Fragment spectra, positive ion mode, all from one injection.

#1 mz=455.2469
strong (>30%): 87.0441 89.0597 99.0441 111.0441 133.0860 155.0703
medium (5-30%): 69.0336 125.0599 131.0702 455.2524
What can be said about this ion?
Small ions: 155.0703 C8H11O3+, 133.0860 C6H13O3+, 131.0702 C6H11O3+, 125.0599 C7H9O2+, 111.0441 C6H7O2+, 99.0441 C5H7O2+, 89.0597 C4H9O2+, 87.0441 C4H7O2+, 69.0336 C4H5O+. Possible markers: 133.0860 (polyethylene glycol unit), 89.0597 (polyethylene glycol unit). No confident formula. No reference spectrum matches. Elutes at 553 s.

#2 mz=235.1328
strong (>30%): 71.0492 [C4H7O+] 103.0390 [C4H7O3+] 125.0595 [C7H9O2+] 137.0962 [C9H13O+] 147.1171 [C11H15+] 149.0959 [C10H13O+] 175.1113 [C12H15O+] 217.1227 [C14H17O2+] 217.1583 235.1321 [C14H19O3+ precursor]
Annotation?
Composition C14H19O3+; not identified further. (p = 1.00). Elutes at 567 s.

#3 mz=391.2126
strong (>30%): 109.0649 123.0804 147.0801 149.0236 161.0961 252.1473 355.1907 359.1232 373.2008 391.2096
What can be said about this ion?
Losses from the precursor: 2 H2O to 355.1907. Small ions: 123.0804 C8H11O+, 109.0649 C7H9O+. No confident formula. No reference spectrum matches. Elutes at 571 s.

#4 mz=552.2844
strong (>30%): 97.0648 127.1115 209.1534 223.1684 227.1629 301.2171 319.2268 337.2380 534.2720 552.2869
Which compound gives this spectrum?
Small ions: 127.1115 C8H15O+, 97.0648 C6H9O+. No confident formula. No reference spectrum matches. Elutes at 567 s.

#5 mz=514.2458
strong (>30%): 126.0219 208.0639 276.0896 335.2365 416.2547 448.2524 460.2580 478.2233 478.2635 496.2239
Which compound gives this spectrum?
Candidate ion formulas, none certain: C25H40NO8S+ (79% of fragment height). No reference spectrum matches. Elutes at 569 s.

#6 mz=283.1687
strong (>30%): 283.1689 [C19H23O2+ precursor]
medium (5-30%): 81.0698 [C6H9+] 119.0492 [C8H7O+] 127.1118 [C8H15O+] 155.1067 [C9H15O2+] 179.1066 [C11H15O2+] 197.1172 199.1483 [C15H19+] 247.1691 265.1577 [C19H21O+]
What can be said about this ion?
Tentative composition C19H23O2+. Possibly formed in the source. (p = 0.83). Elutes at 570 s.

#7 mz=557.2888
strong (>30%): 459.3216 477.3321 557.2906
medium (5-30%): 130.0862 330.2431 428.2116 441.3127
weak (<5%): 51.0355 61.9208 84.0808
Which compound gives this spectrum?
Losses from the precursor: SO3 to 477.3321. Small ions: 130.0862 C6H12NO2+, 84.0808 C5H10N+. No confident formula. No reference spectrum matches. Elutes at 565 s.

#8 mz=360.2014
strong (>30%): 360.2003 [C17H30NO7+ precursor]
medium (5-30%): 60.0810 [C3H10N+] 139.0752 [C8H11O2+] 153.0912 [C9H13O2+] 157.0860 [C8H13O3+] 199.0966 [C10H15O4+] 283.1174 [C14H19O6+]
weak (<5%): 85.0282 [C4H5O2+] 93.0700 [C7H9+] 342.2529
Identity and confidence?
A weak lead: CAR 10:2;O3, C17H29NO7, [M+H]+. (p = 0.51). Elutes at 562 s.

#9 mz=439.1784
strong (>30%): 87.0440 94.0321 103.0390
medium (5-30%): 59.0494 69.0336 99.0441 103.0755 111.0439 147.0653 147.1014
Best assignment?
Small ions: 147.1014 C7H15O3+, 147.0653 C6H11O4+, 111.0439 C6H7O2+, 103.0755 C5H11O2+, 103.0390 C4H7O3+, 99.0441 C5H7O2+, 87.0440 C4H7O2+, 69.0336 C4H5O+, 59.0494 C3H7O+. No confident formula. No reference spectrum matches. Elutes at 550 s.

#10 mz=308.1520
strong (>30%): 109.1011 [C8H13+] 133.1011 [C10H13+] 151.1118 [C10H15O+] 169.1222 [C10H17O2+] 170.0600 188.0706 308.1515 [C13H26NO5S+ precursor]
medium (5-30%): 122.0271 [C3H8NO2S+] 160.0758 [C10H10NO+] 290.1417 [C13H24NO4S+]
Annotation?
Tentative composition C13H26NO5S+. A better scan would help confirm this. (p = 0.67). Elutes at 558 s.

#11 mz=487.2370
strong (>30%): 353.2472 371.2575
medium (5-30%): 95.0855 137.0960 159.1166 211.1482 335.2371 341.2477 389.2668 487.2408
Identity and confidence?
Small ions: 159.1166 C12H15+, 137.0960 C9H13O+, 95.0855 C7H11+. Candidate ion formulas, none certain: C25H35N4O4S+ (100% of fragment height). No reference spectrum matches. Elutes at 563 s.

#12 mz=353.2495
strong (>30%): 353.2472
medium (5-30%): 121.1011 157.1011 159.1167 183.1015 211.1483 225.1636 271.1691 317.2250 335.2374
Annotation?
Small ions: 121.1011 C9H13+. No confident formula. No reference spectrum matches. Elutes at 564 s.

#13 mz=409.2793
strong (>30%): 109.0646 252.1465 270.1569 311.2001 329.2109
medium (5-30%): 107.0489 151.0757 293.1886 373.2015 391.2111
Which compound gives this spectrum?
Small ions: 151.0757 C9H11O2+, 109.0646 C7H9O+, 107.0489 C7H7O+. No confident formula. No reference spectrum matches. Elutes at 548 s.

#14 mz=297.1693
strong (>30%): 59.0494 [C3H7O+] 81.0698 [C6H9+] 89.0597 [C4H9O2+] 103.0754 [C5H11O2+] 133.0862 [C6H13O3+] 243.1379 [C16H19O2+] 255.1131 261.1484 [C16H21O3+] 279.1623 279.2089
Annotation?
Tentative composition C16H25O5+. (p = 0.89). Elutes at 562 s.

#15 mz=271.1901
strong (>30%): 95.0492 [C6H7O+] 159.1167 [C12H15+] 211.1480 235.1685 [C15H23O2+] 253.1589 253.1956
medium (5-30%): 121.1011 [C9H13+] 147.1166 [C11H15+] 197.1325 199.1478 [C15H19+]
What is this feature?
Tentative composition C15H27O4+. (p = 0.85). Elutes at 568 s.
Structure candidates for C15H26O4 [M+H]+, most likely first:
- CC1=C2C(O)C(C(C)CO)C(O)CC2(C)C(O)CC1: 0.21
- CC1CCC2C(C)(C)CC(C)(CO)C2(O)C1C(=O)O: 0.13
- CC1C(O)CCC2(C)CCC3C(O)C12OC3(C)CO: 0.05
- other: 0.61

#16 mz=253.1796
strong (>30%): 81.0700 [C6H9+] 109.1013 [C8H13+] 110.0711 121.1012 [C9H13+] 133.1013 [C10H13+] 137.0963 [C9H13O+] 147.1167 [C11H15+] 157.1012 [C12H13+] 171.1168 [C13H15+] 235.1689 [C15H23O2+]
Best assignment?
C15H25O3+; most likely C15H24O3 as [M+H]+. No structure assigned. (p = 0.84). Elutes at 572 s.

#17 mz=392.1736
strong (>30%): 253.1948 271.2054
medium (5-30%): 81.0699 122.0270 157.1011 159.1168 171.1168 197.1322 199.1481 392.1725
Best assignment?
Small ions: 171.1168 C13H15+, 159.1168 C12H15+, 157.1011 C12H13+, 81.0699 C6H9+. Candidate ion formulas, none certain: C20H27ClN3O3+ (92% of fragment height). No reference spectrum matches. Elutes at 557 s.

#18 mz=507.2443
strong (>30%): 130.0499 [C5H8NO3+] 265.1166
medium (5-30%): 88.0393 [C3H6NO2+] 91.0542 [C7H7+] 129.0662 [C5H9N2O2+] 136.0757 [C8H10NO+] 147.0771 [C5H11N2O3+] 248.0910 [C13H14NO4+] 253.1952 [C19H25+] 271.2058 [C19H27O+]
Identity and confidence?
Tentative composition C24H35N4O8+. (p = 0.57). Elutes at 557 s.

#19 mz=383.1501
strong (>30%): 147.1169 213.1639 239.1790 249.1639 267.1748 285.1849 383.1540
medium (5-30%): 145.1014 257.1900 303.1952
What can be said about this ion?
Small ions: 147.1169 C11H15+, 145.1014 C11H13+. No confident formula. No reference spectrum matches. Elutes at 572 s.

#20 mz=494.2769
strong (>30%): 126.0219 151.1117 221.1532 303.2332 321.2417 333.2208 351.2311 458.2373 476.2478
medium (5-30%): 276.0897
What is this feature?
Small ions: 151.1117 C10H15O+. No confident formula. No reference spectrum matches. Elutes at 569 s.

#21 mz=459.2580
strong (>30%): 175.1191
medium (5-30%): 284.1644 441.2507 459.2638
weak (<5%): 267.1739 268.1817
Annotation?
Candidate ion formulas, none certain: C22H36N4NaO5+ (89% of fragment height). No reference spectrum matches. Elutes at 554 s.

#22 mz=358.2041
strong (>30%): 122.0269 [C3H8NO2S+] 125.0961 [C8H13O+] 133.1012 [C10H13+] 159.1167 [C12H15+] 187.0900 201.1636 [C15H21+] 219.1382 [C14H19O2+] 219.1738 [C15H23O+] 340.1568 340.1946 [C18H30NO3S+]
What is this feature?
Tentative composition C18H32NO4S+. (p = 0.82). Elutes at 569 s.

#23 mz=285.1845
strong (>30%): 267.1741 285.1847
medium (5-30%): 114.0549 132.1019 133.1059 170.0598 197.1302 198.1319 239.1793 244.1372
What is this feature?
Losses from the precursor: H2O to 267.1741, CH2O2 to 239.1793. No confident formula. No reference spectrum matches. Elutes at 570 s.

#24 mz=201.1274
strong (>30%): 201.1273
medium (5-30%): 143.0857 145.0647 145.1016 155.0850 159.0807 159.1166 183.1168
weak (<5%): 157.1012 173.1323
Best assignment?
Losses from the precursor: H2O to 183.1168, C2H2O to 159.1166, C3H6 to 159.0807, C4H8 to 145.0647. Small ions: 173.1323 C13H17+, 159.1166 C12H15+, 157.1012 C12H13+, 155.0850 C12H11+, 145.1016 C11H13+, 143.0857 C11H11+. No confident formula. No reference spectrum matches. Elutes at 551 s.

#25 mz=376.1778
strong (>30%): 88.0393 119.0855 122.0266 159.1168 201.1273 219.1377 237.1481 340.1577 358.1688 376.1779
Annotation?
Losses from the precursor: 2 H2O to 340.1577. Candidate ion formulas, none certain: C17H30NO6S+ (100% of fragment height). Top candidate: [M+H]+ of C17H29NO6S. Under C17H30NO6S+: assigned ions: 358.1688 C17H28NO5S+, 340.1577 C17H26NO4S+, 237.1481 C14H21O3+, 219.1377 C14H19O2+, 201.1273 C14H17O+, 159.1168 C12H15+, 122.0266 C3H8NO2S+, 119.0855 C9H11+, 88.0393 C3H6NO2+. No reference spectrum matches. Elutes at 560 s.

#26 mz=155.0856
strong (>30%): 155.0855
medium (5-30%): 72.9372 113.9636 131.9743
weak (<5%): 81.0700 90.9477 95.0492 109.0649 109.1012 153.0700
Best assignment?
Tentative composition C12H11+. This spectrum alone may not be enough to confirm it. Elutes at 573 s.

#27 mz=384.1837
strong (>30%): 286.2164 [C19H28NO+] 384.1819 [C19H30NO5S+ precursor]
medium (5-30%): 72.0444 [C3H6NO+] 239.1799 [C18H23+] 251.1793 268.2056 304.2267 [C19H30NO2+] 349.1452 366.1727 [C19H28NO4S+]
weak (<5%): 269.1912
Which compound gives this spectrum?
Tentative composition C19H30NO5S+. (p = 0.53). Elutes at 559 s.

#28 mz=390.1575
strong (>30%): 122.0270 [C3H8NO2S+] 187.1117 [C13H15O+] 215.1065 [C14H15O2+] 233.1173 [C14H17O3+] 372.1467 [C17H26NO6S+]
medium (5-30%): 120.0115 [C3H6NO2S+] 169.1011 [C13H13+] 205.1222 [C13H17O2+] 251.1642 [C15H23O3+] 354.2506
Best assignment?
Tentative composition C17H28NO7S+. (p = 0.59). Elutes at 561 s.

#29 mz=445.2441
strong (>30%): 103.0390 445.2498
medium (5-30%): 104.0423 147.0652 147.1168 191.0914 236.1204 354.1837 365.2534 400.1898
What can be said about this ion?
Small ions: 147.1168 C11H15+, 147.0652 C6H11O4+, 103.0390 C4H7O3+. No confident formula. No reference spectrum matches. Elutes at 556 s.

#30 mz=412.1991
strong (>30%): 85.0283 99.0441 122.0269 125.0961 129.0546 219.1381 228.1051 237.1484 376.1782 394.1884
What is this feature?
Losses from the precursor: H2O to 394.1884, 2 H2O to 376.1782. Small ions: 129.0546 C6H9O3+, 125.0961 C8H13O+, 99.0441 C5H7O2+, 85.0283 C4H5O2+. Candidate ion formulas, none certain: C17H34NO8S+ (91% of fragment height). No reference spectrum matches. Elutes at 560 s.

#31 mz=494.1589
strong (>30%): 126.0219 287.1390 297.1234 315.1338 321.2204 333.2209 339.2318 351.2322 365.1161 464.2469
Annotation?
Losses from the precursor: C5H7NO3 to 365.1161. No confident formula. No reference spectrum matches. Elutes at 554 s.

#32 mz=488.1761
strong (>30%): 372.1990 390.2094 [C22H32NO3S+] 488.1763 [C22H34NO7S2+ precursor]
medium (5-30%): 74.0964 [C4H12N+] 122.0270 [C3H8NO2S+] 241.1953 [C18H25+] 251.1796 [C19H23+] 269.1898 [C19H25O+] 408.2204 [C22H34NO4S+] 470.1664 [C22H32NO6S2+]
Best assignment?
Tentative composition C22H34NO7S2+. (p = 0.88). Elutes at 560 s.

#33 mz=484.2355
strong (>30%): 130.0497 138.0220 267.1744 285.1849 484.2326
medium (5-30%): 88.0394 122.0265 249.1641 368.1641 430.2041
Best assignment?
Losses from the precursor: 3 H2O to 430.2041. Candidate ion formulas, none certain: C24H38NO7S+ (90% of fragment height). Top candidate: [M+H]+ of C24H37NO7S. Under C24H38NO7S+: main product ions: 430.2041 C24H32NO4S+, 285.1849 C19H25O2+, 267.1744 C19H23O+, 249.1641 C19H21+, 138.0220 C3H8NO3S+, 130.0497 C5H8NO3+, 122.0265 C3H8NO2S+, 88.0394 C3H6NO2+. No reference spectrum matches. Elutes at 566 s.

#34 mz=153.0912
strong (>30%): 79.0543 [C6H7+] 93.0699 [C7H9+] 97.0396 107.0490 [C7H7O+] 107.0854 [C8H11+] 135.0803 [C9H11O+] 153.0906 [C9H13O2+ precursor]
medium (5-30%): 83.0492 [C5H7O+] 95.0491 [C6H7O+] 111.0804 [C7H11O+]
Annotation?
Composition C9H13O2+; not identified further. (p = 1.00). Elutes at 549 s.

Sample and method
Sample origin: Homo sapiens
Method: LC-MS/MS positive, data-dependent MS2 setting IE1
Material: meconium
Data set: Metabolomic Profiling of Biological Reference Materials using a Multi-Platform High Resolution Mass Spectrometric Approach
Tags: Metabolomics, Biofluid
Repository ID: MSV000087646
